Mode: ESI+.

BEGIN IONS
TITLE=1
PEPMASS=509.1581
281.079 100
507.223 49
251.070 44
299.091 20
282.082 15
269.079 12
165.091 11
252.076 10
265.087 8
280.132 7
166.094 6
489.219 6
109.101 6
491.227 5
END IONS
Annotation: Fragments with one fitting formula: 165.091 C10H13O2+, 109.101 C8H13+. No formula scored well. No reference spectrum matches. RT = 241 s

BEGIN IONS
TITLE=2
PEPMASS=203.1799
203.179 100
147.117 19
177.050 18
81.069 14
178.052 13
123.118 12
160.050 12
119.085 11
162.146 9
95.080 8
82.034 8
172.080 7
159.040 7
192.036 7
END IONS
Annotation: The ion is C15H23+. A better scan would help confirm this. RT = 241 s

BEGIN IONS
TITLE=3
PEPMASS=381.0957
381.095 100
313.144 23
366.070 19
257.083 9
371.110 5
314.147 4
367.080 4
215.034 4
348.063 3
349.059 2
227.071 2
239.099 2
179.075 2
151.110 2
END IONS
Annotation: The ion is C19H18NaO7+. A better scan would help confirm this. RT = 242 s

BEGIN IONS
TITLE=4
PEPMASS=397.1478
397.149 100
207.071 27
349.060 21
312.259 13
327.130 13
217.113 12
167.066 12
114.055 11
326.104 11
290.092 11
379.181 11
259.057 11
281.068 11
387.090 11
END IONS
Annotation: Fragments with one fitting formula: 114.055 C5H8NO2+. No formula scored well. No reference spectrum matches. RT = 242 s

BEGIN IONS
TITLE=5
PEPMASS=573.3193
345.241 100
346.247 40
349.142 34
243.175 27 C17H23O+
81.032 26 C3H6NaO+
125.055 17
571.153 10
127.039 8 C6H7O3+
256.072 8
571.217 7
177.054 7 C10H9O3+
207.066 7 C11H11O4+
192.087 6
161.132 6 C12H17+
END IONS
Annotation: Tentative composition C34H46NaO6+. Estimated probability 0.57. RT = 242 s

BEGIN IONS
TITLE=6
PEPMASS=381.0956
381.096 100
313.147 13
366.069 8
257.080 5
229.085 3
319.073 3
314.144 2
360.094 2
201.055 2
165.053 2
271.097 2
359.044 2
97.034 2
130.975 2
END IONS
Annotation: The ion is C19H18NaO7+. A better scan would help confirm this. RT = 243 s

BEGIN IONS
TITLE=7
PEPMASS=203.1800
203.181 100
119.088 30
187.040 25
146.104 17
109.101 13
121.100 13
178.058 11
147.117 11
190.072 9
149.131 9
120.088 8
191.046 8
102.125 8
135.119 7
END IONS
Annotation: Losses from the precursor: C4H8 to 147.117. Fragments with one fitting formula: 147.117 C11H15+, 109.101 C8H13+. No formula scored well. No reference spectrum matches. RT = 244 s

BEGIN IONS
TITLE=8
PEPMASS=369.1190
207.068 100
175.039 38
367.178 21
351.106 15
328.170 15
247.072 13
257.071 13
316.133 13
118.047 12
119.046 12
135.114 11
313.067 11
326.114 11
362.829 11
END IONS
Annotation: The ion is C17H21O9+. A better scan would help confirm this. Some main peaks are unassigned, so the spectrum may be mixed. RT = 247 s

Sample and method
Organism: Citrus sinensis
MS platform: maXis 4G
Preparation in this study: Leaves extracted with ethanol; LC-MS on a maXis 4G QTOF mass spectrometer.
Extract: ethanol
Method: maXis 4G LC-MS
Material: leaf
Title: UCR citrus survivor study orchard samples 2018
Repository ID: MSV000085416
